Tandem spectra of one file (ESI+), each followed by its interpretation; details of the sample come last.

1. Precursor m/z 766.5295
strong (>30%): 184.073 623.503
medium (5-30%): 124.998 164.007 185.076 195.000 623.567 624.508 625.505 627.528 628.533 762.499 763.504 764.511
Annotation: Neutral losses: C2H8NO4P to 625.505. No formula scored well. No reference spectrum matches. Retention 9.5 min.

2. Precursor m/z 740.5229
strong (>30%): 164.009 [C4H7NO4P+] 241.072 599.498 [C39H67O4+] 740.524 [C41H75NO8P+ (precursor)]
medium (5-30%): 120.963 223.060 [C11H11O5+] 274.182 560.511 [C33H71NO3P+] 577.526 578.527 597.485 598.493 [C35H69NO4P+] 601.495 [C35H70O5P+] 697.476 [C39H70O8P+ (C2H5N lost)]
Annotation: A weak lead: PE 36:4, C41H74NO8P, [M+H]+. (p = 0.57). Retention 12.6 min.

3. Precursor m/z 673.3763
strong (>30%): 315.105 381.261 673.378 [C32H58NaO13+ (precursor)]
medium (5-30%): 211.131 315.142 333.111 357.190 382.261 503.240 503.278 [C23H44NaO10+] 504.246 527.320
weak (<5%): 212.135 391.131
Annotation: Best ion formula, uncertain: C32H58NaO13+. (p = 0.81). Retention 7.0 min.
Possible structures for C32H58O13 [M+Na]+ (probability): Rha-Rha-C10-C10, CCCCCCCC(CC(=O)O)OC(=O)CC(CCCCCCC)OC1OC(C)C(O)C(O)C1OC1OC(C)C(O)C(O)C1O, p=38% | CCCCCCCC(CC(=O)O)OC(=O)CC(CCCCCCC)OC1OC(C)C(O)C(OC2OC(C)C(O)C(O)C2O)C1O, p=8% | other, p=54%

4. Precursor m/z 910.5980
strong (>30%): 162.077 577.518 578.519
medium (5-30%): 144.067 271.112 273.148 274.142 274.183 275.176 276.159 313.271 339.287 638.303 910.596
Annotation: No formula scored well. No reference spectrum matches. Retention 8.7 min.

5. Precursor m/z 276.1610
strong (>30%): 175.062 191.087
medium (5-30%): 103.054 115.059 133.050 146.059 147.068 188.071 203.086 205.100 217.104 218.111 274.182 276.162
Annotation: By mass alone: 103.054 C8H7+. No formula scored well. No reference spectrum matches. Retention 12.2 min.

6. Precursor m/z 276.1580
strong (>30%): 175.062 188.070 [C11H10NO2+ (C5H12O lost)] 274.181
medium (5-30%): 71.030 91.056 117.070 [C9H9+] 130.067 146.061 [C9H8NO+] 147.067 202.086 [C12H12NO2+ (C4H10O lost)] 203.086 205.156 217.108 218.111
Annotation: Best ion formula, uncertain: C16H22NO3+. (p = 0.58). Retention 9.8 min.

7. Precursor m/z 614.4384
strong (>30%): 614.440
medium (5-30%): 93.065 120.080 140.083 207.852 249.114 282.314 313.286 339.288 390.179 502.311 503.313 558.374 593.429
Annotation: Neutral losses: C4H8 to 558.374. No formula scored well. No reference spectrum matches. Retention 10.5 min.

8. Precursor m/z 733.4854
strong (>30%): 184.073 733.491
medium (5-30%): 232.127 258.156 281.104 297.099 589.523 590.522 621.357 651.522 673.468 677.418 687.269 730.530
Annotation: Neutral losses: C4H8 to 677.418. No formula scored well. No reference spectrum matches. Retention 10.9 min.

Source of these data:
Source given for the study: Homo sapiens
MS platform: maXis
Preparation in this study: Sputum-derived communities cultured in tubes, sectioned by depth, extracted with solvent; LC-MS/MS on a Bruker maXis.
Material: sputum culture section
Treatment: untreated
Dataset: 3D WinCF Tubes
MassIVE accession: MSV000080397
